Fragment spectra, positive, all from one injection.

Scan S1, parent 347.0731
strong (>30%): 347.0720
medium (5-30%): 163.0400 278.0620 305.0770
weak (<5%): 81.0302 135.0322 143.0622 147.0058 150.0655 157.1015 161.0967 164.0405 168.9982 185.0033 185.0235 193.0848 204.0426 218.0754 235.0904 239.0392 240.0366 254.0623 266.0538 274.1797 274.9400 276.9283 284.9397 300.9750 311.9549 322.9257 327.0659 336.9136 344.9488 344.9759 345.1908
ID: Mass differences fit HF to 327.0659. tR 87 s.

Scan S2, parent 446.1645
strong (>30%): 152.0703 [C8H10NO2+]
medium (5-30%): 134.0584 153.0721 207.0651 [C11H11O4+] 315.0241 321.0657 368.0324 382.2038
weak (<5%): 85.0278 [C4H5O2+] 117.0425 151.0359 153.0397 163.0408 165.0896 197.1097 208.0592 225.0311 231.0428 260.9188 280.1275 281.1104 287.1624 296.1081 314.0589 317.1469 338.0095 382.0872 387.0626 388.0484 396.9548 397.0479 397.1106 398.0116 399.0029 406.0492 443.1887
ID: Ion C19H28NO11+, likely [M+H]+ of C19H27NO11; structure open. tR 134 s.
Chance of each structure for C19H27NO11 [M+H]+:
Lucuminamide, NC(=O)C(OC1OC(COC2OCC(O)C(O)C2O)C(O)C(O)C1O)c1ccccc1, p=11%
not listed, p=89%

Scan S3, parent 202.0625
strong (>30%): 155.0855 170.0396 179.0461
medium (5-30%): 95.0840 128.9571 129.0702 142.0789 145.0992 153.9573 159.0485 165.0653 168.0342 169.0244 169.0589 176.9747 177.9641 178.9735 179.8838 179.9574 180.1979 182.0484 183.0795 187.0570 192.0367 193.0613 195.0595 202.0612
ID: Small ions: 129.0702 C10H9+. tR 189 s.

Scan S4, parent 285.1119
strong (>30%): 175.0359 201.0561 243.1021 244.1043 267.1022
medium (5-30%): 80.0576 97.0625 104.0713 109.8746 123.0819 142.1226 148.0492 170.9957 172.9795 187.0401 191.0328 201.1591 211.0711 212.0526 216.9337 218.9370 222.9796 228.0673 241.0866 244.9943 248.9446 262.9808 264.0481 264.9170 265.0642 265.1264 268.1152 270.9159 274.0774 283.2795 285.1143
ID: Tentative composition C17H17O4+. Some main peaks are unassigned, so the spectrum may be mixed. tR 207 s.

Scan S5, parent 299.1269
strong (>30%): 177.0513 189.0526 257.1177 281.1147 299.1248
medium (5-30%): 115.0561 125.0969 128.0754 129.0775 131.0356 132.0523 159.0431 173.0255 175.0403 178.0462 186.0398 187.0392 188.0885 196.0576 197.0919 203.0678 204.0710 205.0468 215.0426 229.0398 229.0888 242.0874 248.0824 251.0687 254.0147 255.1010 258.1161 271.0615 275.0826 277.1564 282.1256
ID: Tentative composition C18H19O4+. Some main peaks are unassigned, so the spectrum may be mixed. tR 249 s.

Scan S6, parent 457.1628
strong (>30%): 175.0376 [C10H7O3+] 189.0542 [C11H9O3+] 457.1650 [C28H25O6+ (precursor)]
medium (5-30%): 109.1009 [C8H13+] 147.0439 [C9H7O2+] 161.1395 176.0449 178.1364 183.0386 200.0411 201.0553 [C12H9O3+] 213.0536 [C13H9O3+] 226.9663 227.0450 227.0741 229.0887 231.1358 241.0881 243.0784 [C18H11O+] 247.0836 269.1166 [C17H17O3+] 270.1164 283.1285 292.0237 309.9011 321.1407 347.1983 352.1565 386.1139 386.8917 387.0533 390.8899 407.9149 417.2128 418.2225 455.1450
ID: Ion C28H25O6+, likely [M+H]+ of C28H24O6; structure open. A better scan would help confirm this. tR 361 s.

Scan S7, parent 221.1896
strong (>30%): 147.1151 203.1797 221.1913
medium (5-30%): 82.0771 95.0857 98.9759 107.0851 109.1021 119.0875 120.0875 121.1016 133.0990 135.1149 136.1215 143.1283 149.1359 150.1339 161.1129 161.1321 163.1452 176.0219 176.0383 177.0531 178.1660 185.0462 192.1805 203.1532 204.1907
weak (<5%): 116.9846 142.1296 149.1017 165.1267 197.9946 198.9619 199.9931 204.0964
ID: The ion is C15H25O+. tR 369 s.

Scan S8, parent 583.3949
strong (>30%): 243.1721 303.1917 [C17H28NaO3+]
medium (5-30%): 81.0310 [C3H6NaO+] 83.0118 [C4H3O2+] 163.1546 244.1690 264.8478 292.8918 304.1960 353.1955 388.9159 419.8809 484.8083 548.4808 549.4232
weak (<5%): 81.0663 133.1033 147.0814 [C10H11O+] 149.1288 161.0581 206.0109 237.1145 305.2137 312.8298 314.0407 321.0367 326.9865 337.1055 338.1046 338.1528 375.1299 381.0708 440.4856 495.2490 521.8107 541.2888
ID: The ion is C34H56NaO6+. A better scan would help confirm this. tR 370 s.

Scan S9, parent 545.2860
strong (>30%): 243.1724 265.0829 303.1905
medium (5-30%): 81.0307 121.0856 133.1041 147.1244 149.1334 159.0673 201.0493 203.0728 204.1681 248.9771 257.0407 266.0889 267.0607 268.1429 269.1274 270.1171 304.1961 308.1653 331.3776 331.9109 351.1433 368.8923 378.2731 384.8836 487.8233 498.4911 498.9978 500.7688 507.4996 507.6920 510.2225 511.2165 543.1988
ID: Small ions: 149.1334 C11H17+, 147.1244 C5H15N4O+, 121.0856 C5H13O3+. tR 371 s.

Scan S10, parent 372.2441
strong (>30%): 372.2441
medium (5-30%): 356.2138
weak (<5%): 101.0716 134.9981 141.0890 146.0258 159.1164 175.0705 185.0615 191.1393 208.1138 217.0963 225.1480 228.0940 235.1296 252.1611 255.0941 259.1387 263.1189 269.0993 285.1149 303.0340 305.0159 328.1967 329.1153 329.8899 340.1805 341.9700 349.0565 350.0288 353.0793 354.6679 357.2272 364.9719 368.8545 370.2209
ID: Tentative composition C25H30N3+. tR 375 s.

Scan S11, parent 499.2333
strong (>30%): 95.0129 [C5H3O2+] 161.0590 [C10H9O2+] 189.0545 [C11H9O3+] 258.0736 259.0928 268.1082 341.1743 [C21H25O4+] 395.2211 [C25H31O4+] 421.1989 [C26H29O5+ (loss of C2H6O3)] 439.2112 [C26H31O6+ (loss of C2H4O2)] 457.2234 [C26H33O7+ (loss of C2H2O)] 496.1416 499.2327 [C28H35O8+ (precursor)]
medium (5-30%): 119.0818 121.1005 [C9H13+] 133.0645 [C9H9O+] 147.0781 171.0801 [C12H11O+] 175.0733 201.0967 205.0471 221.1285 243.0493 [C10H11O7+] 244.0633 245.1180 [C15H17O3+] 257.0684 267.1070 [C10H19O8+] 269.1245 [C10H21O8+] 272.0518 296.1744 301.1190 325.1252 [C16H21O7+] 378.2225 379.1469 440.2114 446.5363
ID: Tentative composition C28H35O8+. tR 378 s.
Chance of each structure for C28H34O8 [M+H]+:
7Alpha-Obacunyl Acetate, CC(=O)OC1CC2C(C)(C)OC(=O)C=CC2(C)C2CCC3(C)C(c4ccoc4)OC(=O)C4OC43C12C, p=37%
CC(=O)OC1CC(=O)C2(C)C(CC(=O)C3(C)C2CCC2(C)C(c4ccoc4)OC(=O)C4OC423)C1(C)C, p=9%
Epoxygedunin, CC(=O)OC1CC2C(C)(C)C(=O)C3OC3C2(C)C2CCC3(C)C(c4ccoc4)OC(=O)C4OC43C12C, p=5%
CC(=O)OC1C2C(C)(C)C(=O)C=CC2(C)C2CCC3(C)C(c4ccoc4)OC(=O)C4OC43C2(C)C1O, p=5%
not listed, p=44%

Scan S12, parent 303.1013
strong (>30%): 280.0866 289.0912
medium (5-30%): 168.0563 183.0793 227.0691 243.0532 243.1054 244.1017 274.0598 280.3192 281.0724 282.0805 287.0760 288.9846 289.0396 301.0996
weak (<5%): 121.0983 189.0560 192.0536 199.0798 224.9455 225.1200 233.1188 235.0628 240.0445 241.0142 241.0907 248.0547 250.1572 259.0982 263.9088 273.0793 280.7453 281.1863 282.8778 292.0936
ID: Tentative composition C20H15O3+. Some main peaks are unassigned, so the spectrum may be mixed. tR 388 s.

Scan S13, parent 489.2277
strong (>30%): 245.1162 [C15H17O3+]
medium (5-30%): 175.0404 187.0313 189.0529 [C11H9O3+] 190.0585 203.0721 215.0699 [C13H11O3+] 245.0715 246.1213 251.0691 [C16H11O3+] 265.0844 [C17H13O3+] 269.1165 [C17H17O3+] 414.2717 471.1810
weak (<5%): 105.1052 106.0732 132.9018 173.1025 177.0509 228.1851 229.0841 259.0947 265.2522 270.1564 287.0774 297.1514 313.2423 377.1251 391.1359 392.7907 413.2673 419.8251 431.3111 446.8632 464.8627 472.1746
ID: Tentative composition C30H33O6+. tR 402 s.

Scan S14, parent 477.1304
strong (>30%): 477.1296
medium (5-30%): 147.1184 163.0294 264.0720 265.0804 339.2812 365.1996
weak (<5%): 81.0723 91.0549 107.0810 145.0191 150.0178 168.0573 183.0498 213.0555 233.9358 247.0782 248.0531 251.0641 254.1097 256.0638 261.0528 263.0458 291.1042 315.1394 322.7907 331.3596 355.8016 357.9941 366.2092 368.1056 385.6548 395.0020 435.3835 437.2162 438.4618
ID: Tentative composition C28H22NaO6+. This ion alone may not settle the call. tR 447 s.

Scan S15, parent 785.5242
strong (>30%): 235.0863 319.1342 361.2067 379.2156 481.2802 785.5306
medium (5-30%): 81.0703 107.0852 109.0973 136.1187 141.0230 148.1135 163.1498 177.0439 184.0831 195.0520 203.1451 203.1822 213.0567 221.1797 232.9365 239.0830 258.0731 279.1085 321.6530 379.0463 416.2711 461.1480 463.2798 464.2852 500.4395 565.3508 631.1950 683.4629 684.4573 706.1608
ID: Small ions: 107.0852 C8H11+, 81.0703 C6H9+. tR 483 s.

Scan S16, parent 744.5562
strong (>30%): 324.3247 [C21H42NO+] 550.5183 [C35H68NO3+] 551.5262 568.5324 [C35H70NO4+]
medium (5-30%): 95.0137 [C5H3O2+] 153.1277 [C10H17O+] 195.0063 217.1201 236.0987 238.2527 [C16H32N+] 263.2308 286.2106 294.3158 [C20H40N+] 301.2532 [C21H33O+] 305.8352 306.3212 326.3177 338.2727 342.3383 [C21H44NO2+] 532.5093 [C35H66NO2+] 533.5101 [C39H65+] 549.4810 569.5345 575.4966 599.5043 [C39H67O4+] 600.5165 [C35H70NO6+] 602.5128 [C38H68NO4+] 615.5386 [C40H71O4+] 617.3877 621.4539 [C33H65O10+] 621.5046 [C38H69O6+] 622.4850 [C33H68NO9+] 694.8654 698.7554 726.5545 [C41H76NO9+ (loss of H2O)] 727.5656
ID: Ion C41H78NO10+, likely [M+H]+ of C41H77NO10; structure open. A better scan would help confirm this. tR 710 s.
Chance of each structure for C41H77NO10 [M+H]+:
CCCCCCCCCCCCC(O)C(=O)NC(COC1OC(C(=O)O)C(O)C(O)C1O)C(O)CCCCCCCCCC1CC1CCCCCC, p=30%
CCCCCCCCCCCCC(O)C(=O)NC(COC1OC(C(=O)O)C(O)C(O)C1O)C(O)CCCCCCCCCC1(CCCCCC)CC1, p=3%
not listed, p=67%

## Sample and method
Species: Citrus sinensis
Instrument: maXis 4G
Preparation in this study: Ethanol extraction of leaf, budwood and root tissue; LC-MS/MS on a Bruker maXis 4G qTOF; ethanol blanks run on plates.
Extract: ethanol
Material: Roots
Setting: orchard grove
Disease rating: 1.5
Health: Survivor
Strain: Parson Brown scion
Genotype: rootstock Sour Orange
Dataset: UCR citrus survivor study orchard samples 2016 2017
